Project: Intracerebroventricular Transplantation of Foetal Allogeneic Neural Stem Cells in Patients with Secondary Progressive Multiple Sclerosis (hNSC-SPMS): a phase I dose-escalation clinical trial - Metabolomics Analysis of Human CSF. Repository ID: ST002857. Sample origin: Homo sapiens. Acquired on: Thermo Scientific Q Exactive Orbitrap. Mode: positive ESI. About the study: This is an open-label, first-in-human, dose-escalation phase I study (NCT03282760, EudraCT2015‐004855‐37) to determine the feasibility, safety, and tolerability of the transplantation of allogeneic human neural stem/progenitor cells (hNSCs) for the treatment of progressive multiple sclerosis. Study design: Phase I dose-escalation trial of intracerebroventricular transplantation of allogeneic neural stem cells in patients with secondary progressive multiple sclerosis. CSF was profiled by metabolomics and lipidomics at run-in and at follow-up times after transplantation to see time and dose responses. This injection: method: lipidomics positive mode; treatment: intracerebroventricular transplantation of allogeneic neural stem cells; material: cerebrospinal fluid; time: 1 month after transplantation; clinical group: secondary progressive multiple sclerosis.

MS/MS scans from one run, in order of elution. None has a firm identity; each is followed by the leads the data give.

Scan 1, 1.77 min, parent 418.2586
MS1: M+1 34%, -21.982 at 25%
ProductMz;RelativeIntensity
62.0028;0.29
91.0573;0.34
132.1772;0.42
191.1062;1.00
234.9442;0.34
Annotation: Tentative composition C24H36NO5+.
Peaks: m/z 62.0028 C4N+ | m/z 191.1062 C12H15O2+
Possible structures for C24H32O5 [M+NH4]+ (probability): 2-[2-(2-phenylbutylperoxy)ethoxy]ethyl 2-phenylbutanoate, CCC(COOCCOCCOC(=O)C(CC)c1ccccc1)c1ccccc1 (0.15) | something else (0.85)

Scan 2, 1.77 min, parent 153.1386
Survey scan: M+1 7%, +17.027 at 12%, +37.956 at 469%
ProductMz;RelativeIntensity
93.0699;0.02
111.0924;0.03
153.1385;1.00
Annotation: Ion formula C9H17N2+; adduct and structure open. A better scan would help confirm this.
Peaks: m/z 93.0699 C7H9+ (C2H8N2 lost) | m/z 111.0924 C6H11N2+ (C3H6 lost) | m/z 153.1385 C9H17N2+ precursor

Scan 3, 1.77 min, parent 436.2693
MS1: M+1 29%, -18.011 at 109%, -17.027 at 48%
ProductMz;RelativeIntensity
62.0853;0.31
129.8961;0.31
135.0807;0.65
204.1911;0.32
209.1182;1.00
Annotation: Tentative composition C24H38NO6+.
Peaks: m/z 135.0807 C9H11O+ | m/z 209.1182 C12H17O3+

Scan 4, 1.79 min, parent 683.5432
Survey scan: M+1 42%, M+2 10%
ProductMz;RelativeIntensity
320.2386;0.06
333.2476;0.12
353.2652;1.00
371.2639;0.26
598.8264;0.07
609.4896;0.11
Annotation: Tentative composition C38H76NaO8+.
Peaks: m/z 353.2652 C19H38NaO4+

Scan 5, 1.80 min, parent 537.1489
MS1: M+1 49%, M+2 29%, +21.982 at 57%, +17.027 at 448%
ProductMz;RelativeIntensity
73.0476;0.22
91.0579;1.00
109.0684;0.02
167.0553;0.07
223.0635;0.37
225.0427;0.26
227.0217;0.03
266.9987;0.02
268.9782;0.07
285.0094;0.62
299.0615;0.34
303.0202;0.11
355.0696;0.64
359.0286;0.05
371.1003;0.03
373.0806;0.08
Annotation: Likely siloxane background ion.

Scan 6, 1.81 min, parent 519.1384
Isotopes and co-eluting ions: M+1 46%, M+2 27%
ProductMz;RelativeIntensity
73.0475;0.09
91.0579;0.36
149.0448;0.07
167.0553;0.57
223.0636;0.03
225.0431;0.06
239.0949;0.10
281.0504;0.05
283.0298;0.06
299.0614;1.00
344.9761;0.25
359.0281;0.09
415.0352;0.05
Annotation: Likely siloxane background ion.

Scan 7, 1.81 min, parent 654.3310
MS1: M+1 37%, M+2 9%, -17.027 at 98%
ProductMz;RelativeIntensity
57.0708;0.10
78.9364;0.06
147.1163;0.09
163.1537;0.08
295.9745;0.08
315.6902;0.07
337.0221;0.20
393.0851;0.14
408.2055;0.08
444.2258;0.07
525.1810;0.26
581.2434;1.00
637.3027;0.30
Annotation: [M+NH4]+ of C33H50O8P2; best candidate, uncertain: CC(C)(C)c1ccc(OP2(=O)OCC3(CO2)COP(=O)(Oc2ccc(C(C)(C)C)cc2C(C)(C)C)OC3)c(C(C)(C)C)c1.
Peaks: m/z 57.0708 C4H9+ | m/z 147.1163 C11H15+ | m/z 393.0851 C15H23O8P2+ | m/z 525.1810 C25H35O8P2+ | m/z 581.2434 C29H43O8P2+ (C4H11N lost) | m/z 637.3027 C33H51O8P2+ (NH3 lost)
Possible structures for C33H50O8P2 [M+NH4]+ (probability): CC(C)(C)c1ccc(OP2(=O)OCC3(CO2)COP(=O)(Oc2ccc(C(C)(C)C)cc2C(C)(C)C)OC3)c(C(C)(C)C)c1 (0.63) | something else (0.37)

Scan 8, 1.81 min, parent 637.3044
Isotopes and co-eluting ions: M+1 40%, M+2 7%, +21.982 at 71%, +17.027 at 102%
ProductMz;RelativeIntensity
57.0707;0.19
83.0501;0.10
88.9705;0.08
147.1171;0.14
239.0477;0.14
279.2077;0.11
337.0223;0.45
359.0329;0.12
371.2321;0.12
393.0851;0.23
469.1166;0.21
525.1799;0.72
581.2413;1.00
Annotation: Tentative composition C33H51O8P2+. Class: Organic phosphoric acids and derivatives.
Peaks: m/z 57.0707 C4H9+ | m/z 83.0501 C5H7O+ | m/z 147.1171 C11H15+ | m/z 239.0477 C11H12O4P+ | m/z 279.2077 C14H32O3P+ | m/z 393.0851 C15H23O8P2+ | m/z 469.1166 C21H27O8P2+ | m/z 525.1799 C25H35O8P2+ | m/z 581.2413 C29H43O8P2+ (C4H8 lost)

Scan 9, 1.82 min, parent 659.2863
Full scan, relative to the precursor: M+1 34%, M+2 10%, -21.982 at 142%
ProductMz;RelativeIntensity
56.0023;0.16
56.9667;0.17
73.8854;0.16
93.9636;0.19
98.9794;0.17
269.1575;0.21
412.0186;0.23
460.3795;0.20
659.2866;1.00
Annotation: Tentative composition C33H50NaO8P2+. Another ion of the same compound would help confirm this. Much of the strong signal is not assigned to this ion.

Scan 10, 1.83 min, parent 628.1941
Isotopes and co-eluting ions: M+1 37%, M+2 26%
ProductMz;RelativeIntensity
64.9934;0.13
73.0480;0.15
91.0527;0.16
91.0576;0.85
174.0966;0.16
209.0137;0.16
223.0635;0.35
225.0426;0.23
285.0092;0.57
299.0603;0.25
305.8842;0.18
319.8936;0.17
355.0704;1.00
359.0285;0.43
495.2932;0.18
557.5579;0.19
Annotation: Likely siloxane background ion.

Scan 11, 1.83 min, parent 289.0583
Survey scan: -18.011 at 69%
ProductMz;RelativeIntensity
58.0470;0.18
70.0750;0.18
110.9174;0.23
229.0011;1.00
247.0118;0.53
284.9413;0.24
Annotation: Tentative composition C11H14ClN2O5+. A better scan would help confirm this.
Peaks: m/z 229.0011 C8H6ClN2O4+ (C3H8O lost) | m/z 247.0118 C8H8ClN2O5+ (C3H6 lost)

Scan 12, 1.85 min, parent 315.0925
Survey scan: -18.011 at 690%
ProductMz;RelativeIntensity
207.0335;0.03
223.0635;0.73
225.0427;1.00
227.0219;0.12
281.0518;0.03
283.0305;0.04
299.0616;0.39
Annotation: Likely siloxane background ion.

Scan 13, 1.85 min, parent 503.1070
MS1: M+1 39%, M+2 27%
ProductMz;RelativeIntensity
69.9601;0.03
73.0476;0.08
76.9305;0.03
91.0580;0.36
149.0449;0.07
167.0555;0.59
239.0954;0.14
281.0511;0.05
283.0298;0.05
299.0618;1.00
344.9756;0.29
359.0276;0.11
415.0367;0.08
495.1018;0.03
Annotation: Likely siloxane background ion.

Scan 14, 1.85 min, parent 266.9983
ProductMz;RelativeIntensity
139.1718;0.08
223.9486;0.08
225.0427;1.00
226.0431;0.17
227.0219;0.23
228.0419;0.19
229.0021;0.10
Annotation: Likely siloxane background ion. The spectrum may be mixed.

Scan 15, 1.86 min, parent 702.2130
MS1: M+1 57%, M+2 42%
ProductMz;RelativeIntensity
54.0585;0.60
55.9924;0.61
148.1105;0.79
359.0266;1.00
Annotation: Likely siloxane background ion. A better scan would help confirm this.
